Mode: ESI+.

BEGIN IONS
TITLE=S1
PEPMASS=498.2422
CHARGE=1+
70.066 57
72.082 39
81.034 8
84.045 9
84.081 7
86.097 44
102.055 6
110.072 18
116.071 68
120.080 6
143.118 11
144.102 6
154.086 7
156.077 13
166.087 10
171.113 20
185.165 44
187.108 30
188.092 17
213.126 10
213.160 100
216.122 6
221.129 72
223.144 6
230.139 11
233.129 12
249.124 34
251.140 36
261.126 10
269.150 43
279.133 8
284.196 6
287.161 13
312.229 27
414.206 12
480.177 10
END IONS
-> Formula candidates: C27H36N3O4S+ 0.29. Fragments with one fitting formula: 156.077 C6H10N3O2+, 116.071 C5H10NO2+, 110.072 C5H8N3+, 102.055 C4H8NO2+, 86.097 C5H12N+, 84.081 C5H10N+, 84.045 C4H6NO+, 81.034 C5H5O+, 72.082 C4H10N+, 70.066 C4H8N+. Commonly read as 110.072 (histidine immonium), 86.097 (leucine or isoleucine immonium), 70.066 (proline immonium), though other structures fit. Retention time: 7.5 min.

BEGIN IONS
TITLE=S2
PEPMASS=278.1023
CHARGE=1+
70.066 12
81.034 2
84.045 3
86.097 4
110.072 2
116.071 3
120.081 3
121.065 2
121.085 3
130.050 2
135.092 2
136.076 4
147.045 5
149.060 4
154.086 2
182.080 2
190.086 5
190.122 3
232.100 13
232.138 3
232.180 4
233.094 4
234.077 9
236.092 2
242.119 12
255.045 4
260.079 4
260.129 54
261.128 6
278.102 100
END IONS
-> Tentative composition C14H16NO5+. Retention time: 7.5 min.

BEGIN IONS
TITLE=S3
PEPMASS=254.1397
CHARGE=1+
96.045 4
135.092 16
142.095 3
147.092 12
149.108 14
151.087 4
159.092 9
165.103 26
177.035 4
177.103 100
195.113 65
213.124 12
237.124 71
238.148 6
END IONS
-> Tentative composition C13H20NO4+. This scan alone may not settle the call. Much of the strong signal is not assigned to this ion. Retention time: 7.5 min.

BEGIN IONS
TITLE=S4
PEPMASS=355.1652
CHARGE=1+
70.066 11 C4H8N+
72.082 3 C4H10N+
81.034 3 C5H5O+
84.045 2 C4H6NO+
86.097 6 C5H12N+
97.029 3 C5H5O2+
110.072 3
112.040 2 C5H6NO2+
116.071 2 C5H10NO2+
126.056 2 C6H8NO2+
161.108 4 C10H13N2+
166.087 6 C9H12NO2+
180.102 2 C10H14NO2+
194.082 2 C10H12NO3+
194.117 3
196.097 2 C10H14NO3+
211.146 3
212.092 6 C10H14NO4+
215.119 4 C13H15N2O+
217.050 2 C12H9O4+
224.093 3 C11H14NO4+
227.121 5
241.134 4 C15H17N2O+
243.114 2 C14H15N2O2+
258.137 2 C15H18N2O2+•
259.145 8 C15H19N2O2+ loss of C5H4O2
279.171 21
294.133 2
296.113 4
309.156 6
310.129 2
337.073 13
337.152 9
337.255 4
338.123 4
355.167 100 C20H23N2O4+ (precursor)
END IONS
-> Tentative composition C20H23N2O4+. Retention time: 7.5 min.

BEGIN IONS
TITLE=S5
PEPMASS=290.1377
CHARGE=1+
70.066 9 C4H8N+
81.034 4 C5H5O+
86.097 13 C5H12N+
97.029 7 C5H5O2+
98.097 14 C6H12N+
103.055 8 C8H7+
107.050 7 C7H7O+
115.039 7 C5H7O3+
124.040 16 C6H6NO2+
126.055 7 C6H8NO2+
128.107 9 C7H14NO+
131.050 23 C9H7O+
134.060 4 C8H8NO+
142.050 15 C6H8NO3+
149.061 8 C9H9O2+
150.055 4 C8H8NO2+
154.123 4 C9H16NO+
156.102 6 C8H14NO2+
170.118 9 C9H16NO2+
198.112 9
202.087 6 C12H12NO2+ loss of C4H8O2
203.071 6 C12H11O3+ loss of C4H9NO
208.097 4
226.108 12 C11H16NO4+ loss of C5H4
230.081 6 C13H12NO3+ loss of C3H8O
230.118 6 C14H16NO2+ loss of C2H4O2
244.061 6
244.097 10 C14H14NO3+ loss of C2H6O
244.119 6
247.121 20 C14H17NO3+•
248.093 9 C13H14NO4+ loss of C3H6
272.057 4
272.092 29
272.129 57 C16H18NO3+ loss of H2O
273.127 5
290.140 100 C16H20NO4+ (precursor)
END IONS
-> Tentative composition C16H20NO4+. Retention time: 7.5 min.

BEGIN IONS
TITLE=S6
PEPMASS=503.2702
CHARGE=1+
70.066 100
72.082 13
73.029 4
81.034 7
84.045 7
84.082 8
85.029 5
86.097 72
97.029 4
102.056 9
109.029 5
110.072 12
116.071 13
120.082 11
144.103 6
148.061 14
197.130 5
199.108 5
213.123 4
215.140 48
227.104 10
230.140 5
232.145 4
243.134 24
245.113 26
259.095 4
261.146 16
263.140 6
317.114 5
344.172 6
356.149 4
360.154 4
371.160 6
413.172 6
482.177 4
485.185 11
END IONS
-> Fragments with one fitting formula: 144.103 C7H14NO2+, 120.082 C8H10N+, 116.071 C5H10NO2+, 110.072 C5H8N3+, 102.056 C4H8NO2+, 86.097 C5H12N+, 84.082 C5H10N+, 84.045 C4H6NO+, 81.034 C5H5O+, 72.082 C4H10N+, 70.066 C4H8N+. Commonly read as 86.097 (leucine or isoleucine immonium), 70.066 (proline immonium), though other structures fit. Retention time: 7.5 min.

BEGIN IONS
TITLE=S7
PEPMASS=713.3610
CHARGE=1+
70.066 100 C4H8N+
72.082 7 C4H10N+
73.029 6 C3H5O2+
81.034 5 C5H5O+
84.045 7 C4H6NO+
84.081 5 C5H10N+
85.029 6 C4H5O2+
86.097 14 C5H12N+
101.072 8 C4H9N2O+
102.056 5 C4H8NO2+
110.072 10 C5H8N3+
115.087 13 C5H11N2O+
116.071 20 C5H10NO2+
120.081 9 C8H10N+
136.076 5 C8H10NO+
147.077 5 C5H11N2O3+
195.114 5 C10H15N2O2+
198.124 10 C9H16N3O2+
208.109 11 C10H14N3O2+
209.091 9
213.125 5 C10H17N2O3+
217.134 12 C13H17N2O+
226.119 70 C10H16N3O3+
227.102 15 C8H13N5O3+•
243.145 8
244.130 13 C10H18N3O4+
245.113 11 C8H15N5O4+•
245.132 9
257.125 7
263.140 48 C14H19N2O3+
337.153 8
354.177 38
360.193 64 C19H26N3O4+
373.187 6 C18H29O8+
451.231 5 C20H31N6O6+
470.238 11 C19H32N7O7+
END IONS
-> [M+H]+ of C34H48N8O9; a weak lead is NC(=O)CCC(NC(=O)C1CCCN1)C(=O)NC(CCC(N)=O)C(=O)N1CCCC1C(=O)NC(Cc1ccccc1)C(=O)N1CCCC1C(=O)O or something close to it. Class: Polypeptides. Retention time: 7.6 min.

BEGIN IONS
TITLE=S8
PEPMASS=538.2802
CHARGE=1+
69.034 7 C4H5O+
70.066 100 C4H8N+
72.082 18 C4H10N+
81.034 11 C5H5O+
84.045 23 C4H6NO+
84.081 13 C5H10N+
85.029 7 C4H5O2+
86.097 43 C5H12N+
97.029 10 C5H5O2+
102.056 16 C4H8NO2+
110.072 26
111.045 8 C6H7O2+
116.071 20 C5H10NO2+
120.081 33 C8H10N+
130.050 9 C5H8NO3+
136.076 9 C8H10NO+
148.061 7 C5H10NO4+
164.108 14 C10H14NO+
181.099 7
183.150 8
194.118 9 C11H16NO2+
196.134 8 C11H18NO2+
209.092 8
212.129 18 C11H18NO3+
221.013 8 C7H9O6S+
227.103 14
230.140 34 C11H20NO4+
248.150 14 C11H22NO5+
277.192 59
289.191 8
305.187 20
307.204 27
311.177 17
325.214 22
454.236 13
520.218 7
END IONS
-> Tentative composition C26H45NNaO7S+. The call may need more than this one scan. Retention time: 7.6 min.

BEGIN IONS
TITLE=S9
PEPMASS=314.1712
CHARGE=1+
70.066 34 C4H8N+
72.082 17 C4H10N+
73.029 8 C3H5O2+
81.034 15 C5H5O+
84.045 8 C4H6NO+
86.097 100 C5H12N+
97.029 8 C5H5O2+
110.072 10 C5H8N3+
112.076 7 C6H10NO+
116.071 15 C5H10NO2+
131.050 10 C9H7O+
132.102 37 C6H14NO2+
138.092 6 C8H12NO+
139.051 11 C6H7N2O2+
140.071 10 C7H10NO2+
155.082 26 C7H11N2O2+
156.066 7 C7H10NO3+
157.134 6 C8H17N2O+
158.118 11 C8H16NO2+
164.108 8 C10H14NO+
166.087 8 C9H12NO2+
169.069 6
182.118 31 C10H16NO2+
183.077 9 C8H11N2O3+
183.114 6 C9H15N2O2+
188.082 10
200.071 8 C12H10NO2+
201.124 8 C9H17N2O3+
219.066 6
250.108 8
251.082 7
268.142 14
269.093 8
296.153 27
297.088 22
297.125 25
END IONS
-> Ion C14H24N3O5+, likely [M+H]+ of C14H23N3O5; structure open. Retention time: 7.6 min.

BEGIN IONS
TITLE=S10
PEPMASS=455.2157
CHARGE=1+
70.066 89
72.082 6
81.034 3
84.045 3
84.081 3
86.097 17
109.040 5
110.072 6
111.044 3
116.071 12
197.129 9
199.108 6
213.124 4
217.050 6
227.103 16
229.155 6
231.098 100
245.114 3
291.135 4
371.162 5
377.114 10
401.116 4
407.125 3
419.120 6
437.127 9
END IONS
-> Fragments with one fitting formula: 116.071 C5H10NO2+, 110.072 C5H8N3+, 86.097 C5H12N+, 72.082 C4H10N+, 70.066 C4H8N+. Commonly read as 86.097 (leucine or isoleucine immonium), 70.066 (proline immonium), though other structures fit. Retention time: 7.6 min.

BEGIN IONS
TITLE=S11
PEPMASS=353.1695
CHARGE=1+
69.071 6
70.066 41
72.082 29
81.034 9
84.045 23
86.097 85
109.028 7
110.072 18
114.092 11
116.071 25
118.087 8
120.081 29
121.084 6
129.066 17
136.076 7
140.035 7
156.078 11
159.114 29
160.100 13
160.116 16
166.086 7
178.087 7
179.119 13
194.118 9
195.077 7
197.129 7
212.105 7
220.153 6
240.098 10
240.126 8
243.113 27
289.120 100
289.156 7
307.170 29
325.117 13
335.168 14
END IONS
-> Fragments with one fitting formula: 159.114 C7H15N2O2+, 156.078 C6H10N3O2+, 140.035 C6H6NO3+, 136.076 C8H10NO+, 129.066 C5H9N2O2+, 120.081 C8H10N+, 118.087 C5H12NO2+, 116.071 C5H10NO2+, 114.092 C6H12NO+, 110.072 C5H8N3+, 86.097 C5H12N+, 84.045 C4H6NO+, 81.034 C5H5O+, 72.082 C4H10N+, 70.066 C4H8N+. Commonly read as 120.081 (phenylalanine immonium), 110.072 (histidine immonium), 86.097 (leucine or isoleucine immonium), though other structures fit. Retention time: 7.6 min.

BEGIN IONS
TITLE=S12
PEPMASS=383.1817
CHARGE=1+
70.066 100 C4H8N+
72.082 41 C4H10N+
81.035 34 C5H5O+
84.045 27 C4H6NO+
84.081 19 C5H10N+
86.097 88 C5H12N+
96.045 15 C5H6NO+
102.056 19 C4H8NO2+
108.045 13 C6H6NO+
109.029 13 C6H5O2+
110.072 30
111.045 14 C6H7O2+
116.071 27 C5H10NO2+
126.055 15 C6H8NO2+
130.050 17 C5H8NO3+
132.102 16 C6H14NO2+
140.035 15 C6H6NO3+
144.102 14 C7H14NO2+
147.092 17 C9H11N2+
153.055 54 C8H9O3+
154.088 32 C8H12NO2+
180.102 15
187.144 35 C9H19N2O2+
197.128 17
203.071 13 C12H11O3+
221.044 15
225.161 24 C12H21N2O2+
230.139 80 C11H20NO4+
276.146 14 C12H22NO6+
284.162 18
305.153 16
319.121 16
337.176 29 C17H25N2O5+ loss of CH2O2
365.129 16
365.208 36
366.145 21
END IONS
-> Tentative composition C18H27N2O7+. This ion alone may not settle the call. Retention time: 7.6 min.

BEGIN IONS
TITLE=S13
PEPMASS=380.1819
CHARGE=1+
70.066 47 C4H8N+
72.082 59 C4H10N+
81.034 12 C5H5O+
84.081 15 C5H10N+
86.097 38 C5H12N+
96.045 69 C5H6NO+
110.072 74 C5H8N3+
116.071 13 C5H10NO2+
120.081 21 C8H10N+
128.071 17 C6H10NO2+
130.087 50 C6H12NO2+
132.081 11 C9H10N+
149.060 21 C9H9O2+
153.055 17 C8H9O3+
156.078 53 C6H10N3O2+
164.107 19 C10H14NO+
165.103 14 C9H13N2O+
166.087 19 C9H12NO2+
168.139 69 C10H18NO+
169.098 34 C8H13N2O2+
177.055 10 C10H9O3+
178.087 14 C10H12NO2+
187.109 12 C8H15N2O3+
196.134 12 C11H18NO2+
197.129 18 C10H17N2O2+
221.129 51 C12H17N2O2+
223.108 11 C11H15N2O3+
263.176 100 C15H23N2O2+
267.135 40 C13H19N2O4+
285.181 12
309.182 16 C16H25N2O4+ loss of C2HNO2
334.176 13 C17H24N3O4+ loss of CH2O2
352.090 10
362.121 32
362.169 23
380.179 54
END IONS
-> Tentative composition C18H26N3O6+. Retention time: 7.6 min.

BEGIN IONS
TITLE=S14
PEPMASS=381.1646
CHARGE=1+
70.066 72 C4H8N+
72.082 25 C4H10N+
81.034 13 C5H5O+
84.045 10 C4H6NO+
84.081 12 C5H10N+
86.097 29 C5H12N+
96.045 16 C5H6NO+
110.071 23
116.071 10 C5H10NO2+
120.081 11 C8H10N+
125.060 14 C7H9O2+
130.086 11 C6H12NO2+
137.059 14 C8H9O2+
147.091 9
153.055 100 C8H9O3+
156.077 10
164.107 17 C10H14NO+
166.086 8 C9H12NO2+
168.138 14 C10H18NO+
169.098 8 C8H13N2O2+
176.071 8 C10H10NO2+
177.103 17 C10H13N2O+
178.086 9
188.072 9 C11H10NO2+
188.091 31
195.112 18
222.076 9
222.113 24 C12H16NO3+
229.156 25 C11H21N2O3+
263.175 8
264.177 19
303.134 10
317.149 9
335.165 19
363.148 15
363.191 14
END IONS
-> Tentative composition C18H25N2O7+. This ion alone may not settle the call. Retention time: 7.6 min.

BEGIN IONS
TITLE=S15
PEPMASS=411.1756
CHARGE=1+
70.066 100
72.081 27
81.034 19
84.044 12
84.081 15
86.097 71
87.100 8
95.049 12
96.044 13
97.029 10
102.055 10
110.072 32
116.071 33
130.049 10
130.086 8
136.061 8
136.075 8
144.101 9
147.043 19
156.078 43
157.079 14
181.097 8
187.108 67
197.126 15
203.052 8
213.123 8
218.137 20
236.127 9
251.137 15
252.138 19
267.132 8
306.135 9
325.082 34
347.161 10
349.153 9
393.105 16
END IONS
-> Fragments with one fitting formula: 156.078 C6H10N3O2+, 116.071 C5H10NO2+, 110.072 C5H8N3+, 97.029 C5H5O2+, 86.097 C5H12N+, 84.081 C5H10N+, 84.044 C4H6NO+, 81.034 C5H5O+, 72.081 C4H10N+, 70.066 C4H8N+. Commonly read as 110.072 (histidine immonium), 86.097 (leucine or isoleucine immonium), 70.066 (proline immonium), though other structures fit. Retention time: 7.6 min.

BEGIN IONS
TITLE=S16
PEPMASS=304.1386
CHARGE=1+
69.071 6 C5H9+
70.066 5 C4H8N+
72.082 7 C4H10N+
76.040 7 C2H6NO2+
86.097 19 C5H12N+
88.040 7 C3H6NO2+
97.029 20 C5H5O2+
111.045 5 C6H7O2+
114.092 29 C6H12NO+
132.103 9 C6H14NO2+
137.060 5 C8H9O2+
138.055 5 C7H8NO2+
142.087 13 C7H12NO2+
143.058 10
144.102 77 C7H14NO2+
145.106 69
160.097 34 C7H14NO3+
179.071 7 C10H11O3+
194.118 65 C11H16NO2+
208.097 5 C11H14NO3+ loss of C2H8O4
210.113 16 C11H16NO3+ loss of C2H6O4
212.129 33 C11H18NO3+ loss of C2H4O4
215.119 5
216.103 6
217.111 32
218.118 5
226.087 5
230.082 11
230.140 22 C11H20NO4+ loss of C2H2O3
240.124 8 C12H18NO4+ loss of CH2O2 + H2O
258.078 38
258.134 100 C12H20NO5+ loss of CH2O2
268.121 9
286.072 22
286.109 6
286.145 8
END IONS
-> Ion C13H22NO7+, likely [M+H]+ of C13H21NO7; structure open. Retention time: 7.6 min.

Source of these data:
Source given for the study: cereal vinegar sediment (food)
Acquired on: Q Exactive HF-X
This injection: material: cereal vinegar sediment; extract: 80% methanol; method: positive mode, HSS T3, Q Exactive HF-X
Data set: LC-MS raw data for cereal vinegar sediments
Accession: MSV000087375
